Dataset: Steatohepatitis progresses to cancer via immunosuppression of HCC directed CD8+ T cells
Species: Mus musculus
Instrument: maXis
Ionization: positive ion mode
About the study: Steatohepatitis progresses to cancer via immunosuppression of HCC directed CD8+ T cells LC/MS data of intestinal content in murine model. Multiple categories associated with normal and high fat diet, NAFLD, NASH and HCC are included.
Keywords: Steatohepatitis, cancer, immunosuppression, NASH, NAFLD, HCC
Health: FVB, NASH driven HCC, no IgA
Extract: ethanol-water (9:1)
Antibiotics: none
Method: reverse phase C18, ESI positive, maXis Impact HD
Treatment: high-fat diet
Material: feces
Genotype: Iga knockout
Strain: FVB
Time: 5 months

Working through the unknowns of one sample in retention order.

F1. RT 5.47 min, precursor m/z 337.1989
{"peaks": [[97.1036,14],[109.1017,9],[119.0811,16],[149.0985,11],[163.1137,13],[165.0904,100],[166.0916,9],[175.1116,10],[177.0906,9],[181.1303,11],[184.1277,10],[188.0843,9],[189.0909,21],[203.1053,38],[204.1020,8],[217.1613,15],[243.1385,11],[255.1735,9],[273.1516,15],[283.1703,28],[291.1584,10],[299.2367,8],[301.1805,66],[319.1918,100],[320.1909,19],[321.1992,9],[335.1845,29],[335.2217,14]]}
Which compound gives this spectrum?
Tentative composition C19H29O5+.

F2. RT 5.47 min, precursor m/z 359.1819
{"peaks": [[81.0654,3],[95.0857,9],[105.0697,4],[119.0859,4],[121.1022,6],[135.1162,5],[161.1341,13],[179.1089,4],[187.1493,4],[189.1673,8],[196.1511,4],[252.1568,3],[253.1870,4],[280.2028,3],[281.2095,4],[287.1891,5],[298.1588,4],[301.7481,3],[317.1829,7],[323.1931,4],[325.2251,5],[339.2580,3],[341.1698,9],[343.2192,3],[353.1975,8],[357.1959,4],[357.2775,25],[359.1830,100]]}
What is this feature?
Tentative composition C19H28NaO5+. This ion alone may not settle the call.

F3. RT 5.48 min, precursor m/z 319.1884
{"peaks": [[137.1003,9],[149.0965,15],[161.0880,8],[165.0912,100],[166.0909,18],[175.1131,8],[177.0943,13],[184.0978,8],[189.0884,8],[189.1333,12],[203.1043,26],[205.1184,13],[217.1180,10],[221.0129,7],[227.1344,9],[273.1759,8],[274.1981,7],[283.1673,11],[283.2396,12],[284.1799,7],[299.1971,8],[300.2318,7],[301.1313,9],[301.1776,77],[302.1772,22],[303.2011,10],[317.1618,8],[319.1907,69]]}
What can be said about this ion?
Likely formula C19H26O4 ([M+H]+, ion C19H27O4+). Estimated probability 0.83.
Fragment ions: 149.0965 C10H13O+ | 165.0912 C10H13O2+ | 283.1673 C19H23O2+ (2 H2O lost) | 301.1776 C19H25O3+ (H2O lost) | 319.1907 C19H27O4+ precursor

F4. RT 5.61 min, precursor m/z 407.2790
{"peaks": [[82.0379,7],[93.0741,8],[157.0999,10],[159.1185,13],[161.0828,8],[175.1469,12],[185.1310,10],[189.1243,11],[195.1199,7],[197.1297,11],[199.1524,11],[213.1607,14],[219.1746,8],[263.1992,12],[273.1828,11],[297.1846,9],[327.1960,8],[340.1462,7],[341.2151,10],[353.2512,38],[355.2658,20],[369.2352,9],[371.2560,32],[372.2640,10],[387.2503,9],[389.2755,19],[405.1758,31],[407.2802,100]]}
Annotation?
Tentative composition C24H39O5+.

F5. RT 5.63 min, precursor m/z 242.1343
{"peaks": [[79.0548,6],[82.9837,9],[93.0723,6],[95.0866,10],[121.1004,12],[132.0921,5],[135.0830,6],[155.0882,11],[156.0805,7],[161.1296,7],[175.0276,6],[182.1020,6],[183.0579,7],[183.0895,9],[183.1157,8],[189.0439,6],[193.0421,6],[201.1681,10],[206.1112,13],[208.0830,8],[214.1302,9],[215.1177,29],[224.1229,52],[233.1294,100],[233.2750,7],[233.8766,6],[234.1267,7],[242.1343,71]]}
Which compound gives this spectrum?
Neutral losses: H2O to 224.1229. Low-mass fragments fit 79.0548 C6H7+.

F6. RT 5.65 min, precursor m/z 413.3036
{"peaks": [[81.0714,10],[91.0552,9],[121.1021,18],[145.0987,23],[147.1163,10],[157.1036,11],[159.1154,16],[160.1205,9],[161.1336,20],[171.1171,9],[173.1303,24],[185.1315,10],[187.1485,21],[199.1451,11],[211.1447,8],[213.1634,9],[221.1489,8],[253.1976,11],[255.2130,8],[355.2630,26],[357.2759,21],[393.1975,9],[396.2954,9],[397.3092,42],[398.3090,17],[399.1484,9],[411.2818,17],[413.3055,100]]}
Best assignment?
Tentative composition C27H41O3+.

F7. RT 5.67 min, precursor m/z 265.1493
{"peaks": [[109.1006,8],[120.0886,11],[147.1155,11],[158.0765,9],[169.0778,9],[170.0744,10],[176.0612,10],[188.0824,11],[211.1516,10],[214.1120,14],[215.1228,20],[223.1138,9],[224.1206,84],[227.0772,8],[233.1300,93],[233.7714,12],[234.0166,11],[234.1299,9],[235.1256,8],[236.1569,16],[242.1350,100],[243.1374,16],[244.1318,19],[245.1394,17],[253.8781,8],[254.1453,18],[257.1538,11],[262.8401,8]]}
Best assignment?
No confident match or formula.

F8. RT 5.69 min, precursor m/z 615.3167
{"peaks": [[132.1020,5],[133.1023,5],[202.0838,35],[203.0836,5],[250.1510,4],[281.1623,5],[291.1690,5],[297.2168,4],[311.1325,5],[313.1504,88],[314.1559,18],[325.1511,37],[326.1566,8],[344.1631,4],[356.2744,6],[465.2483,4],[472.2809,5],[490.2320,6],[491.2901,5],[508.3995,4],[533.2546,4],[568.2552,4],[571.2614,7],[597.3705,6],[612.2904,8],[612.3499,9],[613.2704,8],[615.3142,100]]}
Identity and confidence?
Likely formula C33H44N4O6 ([M+Na]+, ion C33H44N4NaO6+). This scan alone may not settle the call. Estimated probability 0.74.
Structure candidates for C33H44N4O6 [M+Na]+, most likely first: 35% Urobilinogen, CCC1=C(C)C(Cc2[nH]c(Cc3[nH]c(CC4NC(=O)C(C)=C4CC)c(C)c3CCC(=O)O)c(CCC(=O)O)c2C)NC1=O | 65% other
Fragment ions: 132.1020 C6H14NO2+ | 202.0838 C10H13NNaO2+ | 250.1510 C11H21N3NaO2+ | 491.2901 C30H39N2O4+ | 615.3142 C33H44N4NaO6+ precursor

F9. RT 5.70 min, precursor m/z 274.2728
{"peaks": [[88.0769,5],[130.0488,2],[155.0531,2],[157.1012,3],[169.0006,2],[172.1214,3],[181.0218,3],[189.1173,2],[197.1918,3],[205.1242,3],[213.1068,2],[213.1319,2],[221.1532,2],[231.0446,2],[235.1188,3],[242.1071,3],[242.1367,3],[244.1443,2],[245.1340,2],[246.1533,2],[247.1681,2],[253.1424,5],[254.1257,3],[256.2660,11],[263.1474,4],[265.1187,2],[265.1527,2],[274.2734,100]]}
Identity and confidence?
Tentative composition C16H36NO2+.

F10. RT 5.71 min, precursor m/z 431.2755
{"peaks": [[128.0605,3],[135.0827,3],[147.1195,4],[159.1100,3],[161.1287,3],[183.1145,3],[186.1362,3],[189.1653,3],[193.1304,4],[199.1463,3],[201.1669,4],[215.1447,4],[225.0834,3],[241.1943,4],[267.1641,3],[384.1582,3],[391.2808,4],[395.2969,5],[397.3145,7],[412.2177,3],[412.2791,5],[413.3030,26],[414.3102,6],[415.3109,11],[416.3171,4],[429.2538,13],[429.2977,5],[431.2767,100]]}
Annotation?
Ion formula C24H40NaO5+; adduct and structure open. This scan alone may not settle the call.

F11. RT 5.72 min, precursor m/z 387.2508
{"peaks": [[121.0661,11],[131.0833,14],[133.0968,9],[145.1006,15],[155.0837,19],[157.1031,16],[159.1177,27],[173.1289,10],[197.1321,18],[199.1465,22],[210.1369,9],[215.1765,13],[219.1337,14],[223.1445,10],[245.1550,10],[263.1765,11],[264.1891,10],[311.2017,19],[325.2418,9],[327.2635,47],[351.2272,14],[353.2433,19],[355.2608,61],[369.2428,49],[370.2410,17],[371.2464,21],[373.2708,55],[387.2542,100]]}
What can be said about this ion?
Ion formula C24H35O4+; adduct and structure open. This scan alone may not settle the call.

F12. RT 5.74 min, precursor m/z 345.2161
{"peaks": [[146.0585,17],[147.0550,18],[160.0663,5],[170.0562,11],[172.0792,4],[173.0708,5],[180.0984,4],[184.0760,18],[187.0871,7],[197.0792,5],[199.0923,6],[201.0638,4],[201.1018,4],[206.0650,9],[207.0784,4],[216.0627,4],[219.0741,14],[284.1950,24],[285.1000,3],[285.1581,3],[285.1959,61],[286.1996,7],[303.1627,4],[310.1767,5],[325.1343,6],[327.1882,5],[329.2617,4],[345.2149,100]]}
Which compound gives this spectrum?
Likely formula C20H28N2O3 ([M+H]+, ion C20H29N2O3+). This scan alone may not settle the call. Estimated probability 0.80.
Fragment ions: 146.0585 C9H8NO+ | 147.0550 C8H7N2O+ | 173.0708 C10H9N2O+ | 184.0760 C12H10NO+ | 187.0871 C11H11N2O+ | 201.0638 C11H9N2O2+ | 201.1018 C12H13N2O+ | 219.0741 C11H11N2O3+ | 285.1581 C17H21N2O2+ (C3H8O lost) | 285.1959 C18H25N2O+ (C2H4O2 lost) | 345.2149 C20H29N2O3+ precursor

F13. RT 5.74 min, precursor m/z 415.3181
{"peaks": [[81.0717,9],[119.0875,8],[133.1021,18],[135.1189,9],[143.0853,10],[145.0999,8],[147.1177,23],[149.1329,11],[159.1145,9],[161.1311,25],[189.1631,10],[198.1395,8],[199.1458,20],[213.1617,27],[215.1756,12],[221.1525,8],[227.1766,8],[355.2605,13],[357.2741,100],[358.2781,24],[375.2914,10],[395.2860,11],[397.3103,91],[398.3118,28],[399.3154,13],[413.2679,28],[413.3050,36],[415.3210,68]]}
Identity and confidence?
Ion formula C27H43O3+; adduct and structure open. This scan alone may not settle the call.

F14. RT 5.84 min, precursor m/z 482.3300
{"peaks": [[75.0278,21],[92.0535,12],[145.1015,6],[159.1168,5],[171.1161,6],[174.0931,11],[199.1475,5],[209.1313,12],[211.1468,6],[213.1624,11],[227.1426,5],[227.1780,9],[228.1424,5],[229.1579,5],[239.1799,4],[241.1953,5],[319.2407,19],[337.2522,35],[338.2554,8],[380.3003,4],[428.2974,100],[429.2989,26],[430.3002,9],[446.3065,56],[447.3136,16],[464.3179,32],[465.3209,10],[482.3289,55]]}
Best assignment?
[M+H]+ of C27H47NO4S; a weak lead is CSCCNC(=O)CCC(C)C1CCC2C3C(O)CC4CC(O)CCC4(C)C3CC(O)C12C or something close to it. Estimated probability 0.52.
Structure candidates for C27H47NO4S [M+H]+, most likely first: 41% CSCCNC(=O)CCC(C)C1CCC2C3C(O)CC4CC(O)CCC4(C)C3CC(O)C12C | 12% CSCCNC(=O)CCC(C)C1CCC2C3C(O)C(O)C4CC(O)CCC4(C)C3CCC12C | 47% other
Fragment ions: 92.0535 C3H10NS+ | 145.1015 C11H13+ | 159.1168 C12H15+ | 171.1161 C13H15+ | 174.0931 C8H16NOS+ | 199.1475 C15H19+ | 209.1313 C16H17+ | 211.1468 C16H19+ | 213.1624 C16H21+ | 227.1426 C16H19O+ | 227.1780 C17H23+ | 228.1424 C12H22NOS+ | 229.1579 C16H21O+ | 241.1953 C18H25+ | 319.2407 C24H31+ | 337.2522 C24H33O+ | 428.2974 C27H42NOS+ (3 H2O lost) | 446.3065 C27H44NO2S+ (2 H2O lost) | 447.3136 C27H45NO2S+• | 464.3179 C27H46NO3S+ (H2O lost) | 482.3289 C27H48NO4S+ precursor

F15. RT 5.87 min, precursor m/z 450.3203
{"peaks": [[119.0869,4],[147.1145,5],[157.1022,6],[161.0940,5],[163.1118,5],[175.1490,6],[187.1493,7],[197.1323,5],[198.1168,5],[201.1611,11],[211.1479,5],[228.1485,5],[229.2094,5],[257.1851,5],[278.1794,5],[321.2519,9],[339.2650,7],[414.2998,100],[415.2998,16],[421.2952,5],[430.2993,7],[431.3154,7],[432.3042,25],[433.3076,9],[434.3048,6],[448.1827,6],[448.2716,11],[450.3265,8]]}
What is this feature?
Likely formula C26H43NO5 ([M+H]+, ion C26H44NO5+). Estimated probability 0.93.
Structure candidates for C26H43NO5 [M+H]+, most likely first: 30% glycodeoxycholic acid, CC(CCC(=O)NCC(=O)O)C1CCC2C3CCC4CC(O)CCC4(C)C3CC(O)C12C | 10% Glycohyodeoxycholic acid, CC(CCC(=O)NCC(=O)O)C1CCC2C3CC(O)C4CC(O)CCC4(C)C3CCC12C | 60% other
Fragment ions: 163.1118 C11H15O+ | 197.1323 C15H17+ | 211.1479 C16H19+ | 339.2650 C24H35O+ | 414.2998 C26H40NO3+ (2 H2O lost) | 421.2952 C25H41O5+ (CH3N lost)

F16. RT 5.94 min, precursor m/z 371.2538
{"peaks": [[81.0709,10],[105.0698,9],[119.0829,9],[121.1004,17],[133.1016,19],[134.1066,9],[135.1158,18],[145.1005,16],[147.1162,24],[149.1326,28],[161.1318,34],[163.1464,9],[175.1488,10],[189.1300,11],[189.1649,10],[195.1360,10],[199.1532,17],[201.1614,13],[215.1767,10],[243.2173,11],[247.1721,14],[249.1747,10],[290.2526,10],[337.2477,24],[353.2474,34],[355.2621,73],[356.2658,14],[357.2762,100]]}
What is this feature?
Tentative composition C24H35O3+. This scan alone may not settle the call.

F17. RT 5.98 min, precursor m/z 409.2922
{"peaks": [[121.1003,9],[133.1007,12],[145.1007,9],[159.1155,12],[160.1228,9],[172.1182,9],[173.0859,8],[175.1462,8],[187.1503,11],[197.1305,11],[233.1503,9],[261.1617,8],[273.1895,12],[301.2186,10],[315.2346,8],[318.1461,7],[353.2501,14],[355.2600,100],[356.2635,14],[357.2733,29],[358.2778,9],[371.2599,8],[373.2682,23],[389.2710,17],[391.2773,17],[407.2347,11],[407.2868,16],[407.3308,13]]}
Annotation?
Ion formula C24H41O5+; adduct and structure open.

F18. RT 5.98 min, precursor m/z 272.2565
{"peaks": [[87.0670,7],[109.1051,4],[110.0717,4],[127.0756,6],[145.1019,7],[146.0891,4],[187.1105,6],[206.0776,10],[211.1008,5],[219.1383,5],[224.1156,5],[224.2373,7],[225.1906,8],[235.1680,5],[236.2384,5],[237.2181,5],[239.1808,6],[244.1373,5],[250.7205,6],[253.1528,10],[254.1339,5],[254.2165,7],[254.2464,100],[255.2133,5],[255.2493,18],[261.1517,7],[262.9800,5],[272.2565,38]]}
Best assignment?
Likely formula C16H33NO2 ([M+H]+, ion C16H34NO2+). Estimated probability 0.74.
Fragment ions: 127.0756 C7H11O2+ | 224.2373 C15H30N+ (CH4O2 lost) | 254.2464 C16H32NO+ (H2O lost) | 272.2565 C16H34NO2+ precursor

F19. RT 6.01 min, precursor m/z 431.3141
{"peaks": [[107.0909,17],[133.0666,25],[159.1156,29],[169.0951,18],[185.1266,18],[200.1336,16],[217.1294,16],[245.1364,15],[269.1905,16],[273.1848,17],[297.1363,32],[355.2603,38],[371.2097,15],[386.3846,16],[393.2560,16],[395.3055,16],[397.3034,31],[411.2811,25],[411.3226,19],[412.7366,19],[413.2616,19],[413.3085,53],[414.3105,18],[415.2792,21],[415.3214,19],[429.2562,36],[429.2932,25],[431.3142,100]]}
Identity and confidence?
Tentative composition C27H43O4+. Much of the strong signal is not assigned to this ion.
